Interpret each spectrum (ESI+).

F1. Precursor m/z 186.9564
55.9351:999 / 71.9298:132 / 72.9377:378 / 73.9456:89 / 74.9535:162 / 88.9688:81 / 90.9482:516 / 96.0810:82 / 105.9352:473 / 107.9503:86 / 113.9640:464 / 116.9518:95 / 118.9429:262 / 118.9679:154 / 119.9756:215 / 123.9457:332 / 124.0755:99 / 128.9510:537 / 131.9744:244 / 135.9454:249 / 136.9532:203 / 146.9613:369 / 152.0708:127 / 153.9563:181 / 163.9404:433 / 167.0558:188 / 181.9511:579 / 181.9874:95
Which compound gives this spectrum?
Reads as inorganic or metal-containing ion. Confidence 0.80. tR 415 s.

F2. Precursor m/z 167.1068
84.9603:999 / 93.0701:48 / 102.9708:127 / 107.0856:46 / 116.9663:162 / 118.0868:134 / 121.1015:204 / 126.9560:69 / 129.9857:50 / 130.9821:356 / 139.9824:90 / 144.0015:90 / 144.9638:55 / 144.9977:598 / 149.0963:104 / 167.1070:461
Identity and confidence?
C10H15O2+; most likely C10H14O2 as [M+H]+. No structure assigned. Much of the strong signal is not assigned to this ion. tR 417 s.

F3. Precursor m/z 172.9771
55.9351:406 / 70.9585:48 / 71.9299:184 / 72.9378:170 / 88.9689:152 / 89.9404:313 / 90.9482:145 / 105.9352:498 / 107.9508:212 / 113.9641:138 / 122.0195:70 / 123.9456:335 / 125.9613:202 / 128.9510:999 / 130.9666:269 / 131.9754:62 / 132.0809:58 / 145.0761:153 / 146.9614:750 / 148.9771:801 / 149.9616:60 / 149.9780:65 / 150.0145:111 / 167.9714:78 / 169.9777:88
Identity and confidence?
Reads as inorganic or metal-containing ion. Confidence 0.80. tR 415 s.

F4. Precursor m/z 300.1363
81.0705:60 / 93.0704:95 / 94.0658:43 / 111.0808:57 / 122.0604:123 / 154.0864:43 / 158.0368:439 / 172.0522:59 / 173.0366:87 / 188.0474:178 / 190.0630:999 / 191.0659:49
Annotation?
Small ions: 122.0604 C7H8NO+, 111.0808 C7H11O+, 93.0704 C7H9+. Candidate ion formulas, none certain: C14H23NO4P+ 0.40. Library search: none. tR 417 s.

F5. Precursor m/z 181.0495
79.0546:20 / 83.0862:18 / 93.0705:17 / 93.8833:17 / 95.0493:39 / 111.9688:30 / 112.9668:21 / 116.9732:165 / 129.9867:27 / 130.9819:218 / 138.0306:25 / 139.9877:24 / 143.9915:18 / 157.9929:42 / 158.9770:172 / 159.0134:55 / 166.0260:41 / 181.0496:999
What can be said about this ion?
Ion formula C9H9O4+; adduct and structure open. A better scan would help confirm this. tR 414 s.

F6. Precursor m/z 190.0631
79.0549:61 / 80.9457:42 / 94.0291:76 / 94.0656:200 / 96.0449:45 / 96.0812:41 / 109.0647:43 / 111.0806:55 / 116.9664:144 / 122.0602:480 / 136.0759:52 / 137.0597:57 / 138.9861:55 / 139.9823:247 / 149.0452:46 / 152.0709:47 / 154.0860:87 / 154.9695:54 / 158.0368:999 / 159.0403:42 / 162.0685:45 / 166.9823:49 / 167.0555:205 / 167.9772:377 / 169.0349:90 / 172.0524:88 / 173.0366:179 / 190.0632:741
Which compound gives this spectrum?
Ion formula C8H13ClNO2+; adduct and structure open. A better scan would help confirm this. Confidence 0.96. tR 417 s.
Fragment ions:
  m/z 190.0632 C8H13ClNO2+ (precursor)
  m/z 173.0366 C8H10ClO2+ (NH3 lost)
  m/z 172.0524 C8H11ClNO+ (H2O lost)
  m/z 162.0685 C7H13ClNO+ (CO lost)
  m/z 158.0368 C7H9ClNO+ (CH4O lost)
  m/z 154.0860 C8H12NO2+ (HCl lost)
  m/z 136.0759 C8H10NO+ (H3ClO lost)
  m/z 122.0602 C7H8NO+ (CH5ClO lost)
  m/z 111.0806 C7H11O+ (CH2ClNO lost)
  m/z 109.0647 C7H9O+ (CH4ClNO lost)
  m/z 96.0812 C6H10N+ (C2H3ClO2 lost)
  m/z 96.0449 C5H6NO+ (C3H7ClO lost)
  m/z 94.0656 C6H8N+ (C2H5ClO2 lost)
  m/z 94.0291 C5H4NO+ (C3H9ClO lost)
  m/z 79.0549 C6H7+

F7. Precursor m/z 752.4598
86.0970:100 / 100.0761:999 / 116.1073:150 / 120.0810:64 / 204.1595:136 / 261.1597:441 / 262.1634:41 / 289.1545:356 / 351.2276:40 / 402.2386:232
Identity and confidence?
[M+H]+ of C41H61N5O8; a weak lead is CC(C)CC(NC(=O)C(Cc1ccccc1)NC(=O)C(CC(C)(C)C)NC(=O)C(CCc1ccccc1)NC(=O)CN1CCOCC1)C(=O)C(C)(O)CO or something close to it. Confidence 0.52. tR 418 s.
Fragment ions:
  m/z 402.2386 C22H32N3O4+
  m/z 351.2276 C19H31N2O4+
  m/z 289.1545 C16H21N2O3+
  m/z 261.1597 C15H21N2O2+
  m/z 204.1595 C10H22NO3+
  m/z 120.0810 C8H10N+
  m/z 116.1073 C6H14NO+
  m/z 100.0761 C5H10NO+
  m/z 86.0970 C5H12N+

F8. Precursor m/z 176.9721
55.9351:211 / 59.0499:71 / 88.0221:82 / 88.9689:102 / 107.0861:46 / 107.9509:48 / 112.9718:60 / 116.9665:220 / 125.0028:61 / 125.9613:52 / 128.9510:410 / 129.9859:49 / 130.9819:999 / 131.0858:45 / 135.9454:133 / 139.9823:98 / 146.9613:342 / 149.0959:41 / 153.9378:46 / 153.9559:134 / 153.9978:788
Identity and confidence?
Reads as inorganic or metal-containing ion. Confidence 0.80. tR 421 s.

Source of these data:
Instrument: Q Exactive HF
Study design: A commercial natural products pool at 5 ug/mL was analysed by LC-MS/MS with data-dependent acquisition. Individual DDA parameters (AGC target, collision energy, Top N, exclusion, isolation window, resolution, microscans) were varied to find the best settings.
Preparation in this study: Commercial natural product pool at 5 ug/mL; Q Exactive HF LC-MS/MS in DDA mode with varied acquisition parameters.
Run details: dose: 5 ug/mL; method: DDA, isolation window setting 2; material: commercial natural products pool
Dataset: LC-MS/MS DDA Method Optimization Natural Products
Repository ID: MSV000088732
